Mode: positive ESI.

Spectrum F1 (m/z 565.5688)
major (> 50 %): 339.250, 310.309 [C20H40NO+], 282.277 [C18H36NO+]
moderate (15–50 %): 563.428, 327.335 [C20H43N2O+], 340.253, 311.316, 283.284, 247.168, 281.291 [C18H37N2+]
minor (≤ 15 %): 299.306 [C18H39N2O+], 265.251 [C18H33O+], 135.115 [C10H15+], 300.303, 309.326 [C20H41N2+], 247.247, 109.099 [C8H13+], 184.889, 328.343, 533.319
Identity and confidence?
Composition C36H73N2O2+; not identified further. Likely class: Fatty Acyls. Confidence 0.99. RT = 9.1 min

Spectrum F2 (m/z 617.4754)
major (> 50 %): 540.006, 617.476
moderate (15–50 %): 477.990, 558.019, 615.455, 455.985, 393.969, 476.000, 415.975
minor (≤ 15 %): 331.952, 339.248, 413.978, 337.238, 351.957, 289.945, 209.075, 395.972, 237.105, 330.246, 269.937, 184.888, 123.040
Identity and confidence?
Tentative composition C36H66NaO6+. A better scan would help confirm this. Much of the strong signal is not assigned to this ion. RT = 9.6 min

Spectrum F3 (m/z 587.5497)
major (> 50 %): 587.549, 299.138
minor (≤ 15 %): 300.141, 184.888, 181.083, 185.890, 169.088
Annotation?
Composition C36H72N2NaO2+; not identified further. This ion alone may not settle the call. RT = 9.6 min

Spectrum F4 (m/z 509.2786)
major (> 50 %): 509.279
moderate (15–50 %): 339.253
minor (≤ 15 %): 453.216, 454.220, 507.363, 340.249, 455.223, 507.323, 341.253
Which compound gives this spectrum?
Tentative composition C29H43NaO4P+. This ion alone may not settle the call. RT = 8.3 min

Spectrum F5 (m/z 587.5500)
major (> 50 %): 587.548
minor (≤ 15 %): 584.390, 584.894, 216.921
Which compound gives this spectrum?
Composition C36H72N2NaO2+; not identified further. This ion alone may not settle the call. RT = 8.7 min

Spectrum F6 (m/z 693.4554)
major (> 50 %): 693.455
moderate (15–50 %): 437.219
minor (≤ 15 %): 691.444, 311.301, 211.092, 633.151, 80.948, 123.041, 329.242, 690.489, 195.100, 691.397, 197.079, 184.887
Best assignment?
Composition C37H66NaO10+; not identified further. A better scan would help confirm this. RT = 9.6 min

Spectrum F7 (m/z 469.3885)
major (> 50 %): 415.357 [C28H47O2+ (3 H2O lost)], 291.231
moderate (15–50 %): 135.116 [C10H15+], 416.358, 109.100 [C8H13+], 121.101 [C9H13+], 133.100 [C10H13+], 119.085 [C9H11+], 95.084 [C7H11+], 189.164 [C14H21+], 149.133 [C11H17+], 111.116 [C8H15+], 147.114 [C11H15+], 105.068 [C8H9+], 292.233, 433.369, 175.147 [C13H19+], 397.342 [C28H45O+ (H8O4 lost)], 85.028 [C4H5O2+]
minor (≤ 15 %): 123.117 [C9H15+], 151.110 [C10H15O+], 161.133 [C12H17+]
What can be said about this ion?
Tentative composition C28H53O5+. A better scan would help confirm this. Confidence 0.67. RT = 9.0 min

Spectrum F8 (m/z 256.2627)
major (> 50 %): 256.263 [C16H34NO+ precursor]
moderate (15–50 %): 102.091 [C5H12NO+]
minor (≤ 15 %): 88.076 [C4H10NO+], 116.105 [C6H14NO+], 103.093, 98.973, 80.947
What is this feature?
Likely Palmitamide, CCCCCCCCCCCCCCCC(N)=O or a close isomer (C16H33NO, [M+H]+). Likely class: Fatty Acyls. Confidence 0.74. RT = 8.3 min.
Structure candidates for C16H33NO [M+H]+, most likely first: 0.74 Palmitamide, CCCCCCCCCCCCCCCC(N)=O | 0.26 none of these

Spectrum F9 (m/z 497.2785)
major (> 50 %): 497.281 [C28H43NaO4P+ precursor], 441.217 [C24H35NaO4P+ (C4H8 lost)]
moderate (15–50 %): 494.571, 79.054 [C6H7+], 495.323, 231.092
Annotation?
C28H43NaO4P+; most likely C28H43O4P as [M+Na]+. No structure assigned. Likely class: Organic phosphoric acids and derivatives. This ion alone may not settle the call. Confidence 0.84. RT = 8.5 min

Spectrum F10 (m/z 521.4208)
major (> 50 %): 140.068, 111.043 [C6H7O2+], 129.052 [C6H9O3+], 101.059 [C5H9O2+], 519.260, 503.406 [C32H55O4+ (H2O lost)], 391.355 [C26H47O2+], 319.264
moderate (15–50 %): 159.115 [C12H15+], 125.096 [C8H13O+], 131.084 [C10H11+], 107.087, 519.396, 105.069 [C8H9+], 163.146 [C12H19+], 119.086 [C9H11+], 193.120 [C12H17O2+], 121.101 [C9H13+], 161.132 [C12H17+], 371.295, 165.125 [C11H17O+], 245.225 [C18H29+]
Which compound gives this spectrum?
Tentative composition C32H57O5+. A better scan would help confirm this. Confidence 0.76. RT = 9.0 min

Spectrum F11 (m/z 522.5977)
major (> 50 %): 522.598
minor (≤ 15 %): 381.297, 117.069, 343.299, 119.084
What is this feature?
Tentative composition C36H76N+. RT = 9.1 min

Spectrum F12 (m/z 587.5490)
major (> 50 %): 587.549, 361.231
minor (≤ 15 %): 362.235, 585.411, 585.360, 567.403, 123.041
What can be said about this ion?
Composition C36H72N2NaO2+; not identified further. This ion alone may not settle the call. RT = 9.1 min

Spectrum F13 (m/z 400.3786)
major (> 50 %): 311.293 [C20H39O2+ (C4H11NO lost)]
moderate (15–50 %): 312.299
minor (≤ 15 %): 400.378 [C24H50NO3+ precursor], 283.256, 313.302
Which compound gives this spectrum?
Tentative composition C24H50NO3+. Confidence 0.86. RT = 8.3 min.
Structure candidates for C24H50NO3 [M]+, most likely first: 0.45 2-hydroxyethyl-dimethyl-(2-octadecanoyloxyethyl)azanium, CCCCCCCCCCCCCCCCCC(=O)OCC[N+](C)(C)CCO | 0.55 none of these

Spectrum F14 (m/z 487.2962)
major (> 50 %): 319.109 [C17H20O4P+], 375.171 [C21H28O4P+], 263.046
moderate (15–50 %): 376.174, 320.115, 451.301
minor (≤ 15 %): 431.231 [C25H36O4P+ (C4H8 lost)], 264.049, 135.117 [C10H15+], 485.318, 432.234, 153.127 [C10H17O+], 485.108, 105.070 [C8H9+], 343.216, 371.261, 107.082, 393.186
Identity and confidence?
[M+H]+ of C29H43O4P; best candidate, uncertain: CC(C)(C)c1cc2c(c(C(C)(C)C)c1)OP(=O)(O)Oc1c(cc(C(C)(C)C)cc1C(C)(C)C)C2. Likely class: Organic phosphoric acids and derivatives. Confidence 0.57. RT = 8.4 min.
Structure candidates for C29H43O4P [M+H]+, most likely first: 0.57 CC(C)(C)c1cc2c(c(C(C)(C)C)c1)OP(=O)(O)Oc1c(cc(C(C)(C)C)cc1C(C)(C)C)C2 | 0.43 none of these

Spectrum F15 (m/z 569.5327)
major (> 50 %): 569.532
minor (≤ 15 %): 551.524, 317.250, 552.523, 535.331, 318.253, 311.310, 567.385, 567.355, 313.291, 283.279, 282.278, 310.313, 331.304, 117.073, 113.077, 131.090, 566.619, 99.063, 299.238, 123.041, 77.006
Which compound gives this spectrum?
Tentative formulas, best first: C36H73O2S+ (score 0.12, explains 45%). RT = 9.0 min

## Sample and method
Organism: Homo sapiens
Acquired on: maXis
Preparation in this study: C18 reversed-phase UPLC coupled to a Bruker Daltonics maXis Impact QTOF mass spectrometer for untargeted metabolomics.
Method: C18 RP-UPLC, Bruker maXis Impact
Study: ONR Fecal match - ONR Plasma match
